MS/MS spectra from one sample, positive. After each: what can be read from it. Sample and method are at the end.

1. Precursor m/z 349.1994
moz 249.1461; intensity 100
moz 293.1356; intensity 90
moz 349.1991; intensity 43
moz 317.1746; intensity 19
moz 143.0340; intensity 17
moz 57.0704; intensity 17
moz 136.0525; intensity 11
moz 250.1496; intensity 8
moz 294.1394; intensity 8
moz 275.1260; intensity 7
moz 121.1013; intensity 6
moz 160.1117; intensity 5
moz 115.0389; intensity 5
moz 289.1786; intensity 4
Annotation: Ion formula probably C20H29O5+. A better scan would help confirm this. Elutes at 265 s.

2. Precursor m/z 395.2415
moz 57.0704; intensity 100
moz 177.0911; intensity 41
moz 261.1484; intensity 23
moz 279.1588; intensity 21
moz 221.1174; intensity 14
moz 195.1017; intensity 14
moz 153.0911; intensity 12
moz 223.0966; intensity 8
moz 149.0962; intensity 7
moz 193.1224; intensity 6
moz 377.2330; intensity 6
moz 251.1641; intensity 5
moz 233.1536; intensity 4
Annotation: Tentative formulas, best first: C22H35O6+ (score 0.83, explains 95%). If C22H35O6+: peaks explained: 377.2330 C22H33O5+, 279.1588 C16H23O4+, 261.1484 C16H21O3+, 251.1641 C15H23O3+, 233.1536 C15H21O2+, 223.0966 C12H15O4+, 221.1174 C13H17O3+, 195.1017 C11H15O3+, 193.1224 C12H17O2+, 177.0911 C11H13O2+, 153.0911 C9H13O2+, 149.0962 C10H13O+, 57.0704 C4H9+. Elutes at 265 s.

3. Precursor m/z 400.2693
moz 57.0704; intensity 100; annotation C4H9+
moz 247.1692; intensity 65
moz 169.1224; intensity 59; annotation C10H17O2+
moz 74.0967; intensity 54; annotation C4H12N+
moz 123.1168; intensity 49; annotation C9H15+
moz 291.1588; intensity 46
moz 299.1639; intensity 43
moz 141.0545; intensity 35; annotation C7H9O3+
moz 285.1689; intensity 34; annotation C15H25O5+ (loss of C6H13NO)
moz 119.0858; intensity 28; annotation C9H11+
moz 151.1117; intensity 27; annotation C10H15O+
moz 89.0596; intensity 24
moz 383.2214; intensity 23
moz 197.1170; intensity 19; annotation C11H17O3+
Annotation: Ion formula probably C21H38NO6+. Confidence 0.73. Elutes at 265 s.
Candidates for C21H34O6 [M+NH4]+, with the chance of each: 13% CC(C)(C)C(=O)OC(=O)CC(C)(C(=O)OC(=O)C(C)(C)C)C1CCCCC1; 87% none of these

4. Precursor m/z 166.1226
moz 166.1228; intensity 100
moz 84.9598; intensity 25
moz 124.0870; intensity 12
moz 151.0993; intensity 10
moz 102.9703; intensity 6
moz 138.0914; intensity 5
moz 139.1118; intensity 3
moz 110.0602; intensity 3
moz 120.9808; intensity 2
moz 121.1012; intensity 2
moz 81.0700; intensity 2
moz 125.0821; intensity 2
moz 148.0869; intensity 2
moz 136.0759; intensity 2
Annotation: Ion formula probably C10H16NO+. Elutes at 264 s.

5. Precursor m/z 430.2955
moz 166.1228; intensity 100; annotation C10H16NO+
moz 237.1850; intensity 89; annotation C15H25O2+ (loss of C11H15NO2)
moz 57.0704; intensity 10; annotation C4H9+
moz 209.1173; intensity 9; annotation C12H17O3+
moz 165.1150; intensity 7
moz 238.1884; intensity 6
moz 167.1263; intensity 4
Annotation: Ion formula probably C26H40NO4+. This ion alone may not settle the call. Confidence 0.82. Elutes at 265 s.

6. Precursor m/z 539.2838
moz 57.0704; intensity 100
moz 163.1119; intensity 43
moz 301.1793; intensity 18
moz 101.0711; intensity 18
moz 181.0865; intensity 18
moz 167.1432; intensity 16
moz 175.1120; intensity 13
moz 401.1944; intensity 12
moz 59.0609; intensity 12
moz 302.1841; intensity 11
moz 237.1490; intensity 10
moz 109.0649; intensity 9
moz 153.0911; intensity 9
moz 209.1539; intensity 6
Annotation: Low-mass fragments fit 101.0711 C4H9N2O+, 59.0609 C2H7N2+, 57.0704 C4H9+. Elutes at 265 s.

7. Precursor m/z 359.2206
moz 359.2205; intensity 100; annotation precursor
moz 153.0547; intensity 96; annotation C8H9O3+
moz 125.0598; intensity 42; annotation C7H9O2+
moz 57.0704; intensity 21; annotation C4H9+
moz 97.0649; intensity 13; annotation C6H9O+
moz 154.0581; intensity 4
Annotation: Ion C20H32NaO4+, likely [M+Na]+ of C20H32O4; structure open. This ion alone may not settle the call. Confidence 0.87. Elutes at 264 s.

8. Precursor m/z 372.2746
moz 253.1433; intensity 100
moz 197.0809; intensity 89; annotation C10H13O4+ (loss of C10H25NO)
moz 215.0916; intensity 83; annotation C10H15O5+ (loss of C10H23N)
moz 97.1012; intensity 76; annotation C7H13+
moz 69.0702; intensity 72; annotation C5H9+
moz 57.0704; intensity 69; annotation C4H9+
moz 83.0857; intensity 68; annotation C6H11+
moz 235.1329; intensity 55
moz 95.0856; intensity 52; annotation C7H11+
moz 81.0700; intensity 50; annotation C6H9+
moz 319.2990; intensity 40
moz 179.0703; intensity 40; annotation C10H11O3+ (loss of C10H27NO2)
moz 111.1169; intensity 39; annotation C8H15+
moz 109.1013; intensity 37; annotation C8H13+
Annotation: Ion C20H38NO5+, likely [M+NH4]+ of C20H34O5; structure open. Confidence 0.86. Elutes at 266 s.

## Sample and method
Source given for the study: environmental samples
Instrument: Q Exactive
Preparation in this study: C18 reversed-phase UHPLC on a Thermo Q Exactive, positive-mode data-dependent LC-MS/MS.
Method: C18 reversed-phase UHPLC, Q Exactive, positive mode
Title: EMP 500 Metabolomics
Repository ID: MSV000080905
